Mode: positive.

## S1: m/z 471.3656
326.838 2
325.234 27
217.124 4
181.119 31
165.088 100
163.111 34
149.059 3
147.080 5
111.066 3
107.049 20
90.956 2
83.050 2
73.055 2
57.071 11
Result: Fragments with one fitting formula: 57.071 C4H9+. Tentative formulas, best first: C25H52NaO6+ (83% of fragment height). Eluted at 479 s.

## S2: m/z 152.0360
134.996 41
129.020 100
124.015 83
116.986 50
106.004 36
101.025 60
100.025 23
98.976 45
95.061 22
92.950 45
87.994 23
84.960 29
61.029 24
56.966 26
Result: No confident match or formula. Eluted at 70 s.

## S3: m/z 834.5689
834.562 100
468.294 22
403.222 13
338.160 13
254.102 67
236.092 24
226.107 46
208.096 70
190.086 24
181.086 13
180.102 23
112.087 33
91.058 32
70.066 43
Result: Fragments with one fitting formula: 112.087 C5H10N3+, 70.066 C4H8N+. Eluted at 612 s.

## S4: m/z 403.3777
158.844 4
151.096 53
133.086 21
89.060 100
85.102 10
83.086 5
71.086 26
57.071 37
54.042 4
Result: Likely 2-[2-(2-octadecoxyethoxy)ethoxy]ethanol, CCCCCCCCCCCCCCCCCCOCCOCCOCCO or a close isomer (C24H50O4, [M+H]+). Class: Organooxygen compounds. Eluted at 565 s.
Structure candidates for C24H50O4 [M+H]+, most likely first: 2-[2-(2-octadecoxyethoxy)ethoxy]ethanol, CCCCCCCCCCCCCCCCCCOCCOCCOCCO: 72%; other: 28%
Peaks: 57.071 = C4H9+; 71.086 = C5H11+; 83.086 = C6H11+; 85.102 = C6H13+; 151.096 = C6H15O4+

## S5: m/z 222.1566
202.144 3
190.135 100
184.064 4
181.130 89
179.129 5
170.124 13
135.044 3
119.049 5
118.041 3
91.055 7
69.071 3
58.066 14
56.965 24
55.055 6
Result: Fragments with one fitting formula: 58.066 C3H8N+, 55.055 C4H7+. Eluted at 475 s.

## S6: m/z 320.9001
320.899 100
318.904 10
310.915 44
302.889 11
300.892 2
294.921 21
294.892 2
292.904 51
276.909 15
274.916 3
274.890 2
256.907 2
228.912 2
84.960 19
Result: Likely inorganic or metal-containing ion. Eluted at 28 s.

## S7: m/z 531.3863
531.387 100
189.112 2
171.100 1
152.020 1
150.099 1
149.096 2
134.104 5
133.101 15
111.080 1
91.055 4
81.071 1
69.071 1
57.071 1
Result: Fragments with one fitting formula: 133.101 C10H13+, 91.055 C7H7+, 81.071 C6H9+, 69.071 C5H9+, 57.071 C4H9+. Eluted at 450 s.

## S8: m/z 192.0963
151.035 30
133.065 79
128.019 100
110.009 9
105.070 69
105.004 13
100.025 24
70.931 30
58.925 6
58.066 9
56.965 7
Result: Unassigned. Eluted at 392 s.

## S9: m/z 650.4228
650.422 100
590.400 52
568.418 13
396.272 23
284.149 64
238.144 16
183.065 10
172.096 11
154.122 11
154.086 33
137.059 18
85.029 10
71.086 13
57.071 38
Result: Losses from the precursor: C2H4O2 to 590.400. Fragments with one fitting formula: 85.029 C4H5O2+, 71.086 C5H11+, 57.071 C4H9+. Eluted at 544 s.

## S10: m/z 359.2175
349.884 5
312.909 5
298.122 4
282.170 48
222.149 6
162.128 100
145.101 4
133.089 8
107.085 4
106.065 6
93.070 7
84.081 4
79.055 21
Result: Tentative formulas, best first: C17H31N2O6+ (86% of fragment height). If right, neutral C17H30N2O6, [M+H]+. Under C17H31N2O6+: fragment formulas: 282.170 C15H24NO4+, 222.149 C13H20NO2+, 162.128 C11H16N+, 145.101 C11H13+, 106.065 C7H8N+, 93.070 C7H9+, 84.081 C5H10N+, 79.055 C6H7+. Eluted at 301 s.

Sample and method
Instrument: Q Exactive Plus
Preparation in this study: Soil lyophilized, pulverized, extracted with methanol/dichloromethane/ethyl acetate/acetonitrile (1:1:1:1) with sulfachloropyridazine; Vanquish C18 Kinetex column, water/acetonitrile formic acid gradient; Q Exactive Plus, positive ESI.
Run details: material: backyard soil; setting: city: Binger; state: OK; method: C18 reverse phase, positive mode, Q Exactive Plus; extract: methanol/dichloromethane/ethyl acetate/acetonitrile 1:1:1:1
Project: Universtiy of Oklahoma USA soils 2019
Repository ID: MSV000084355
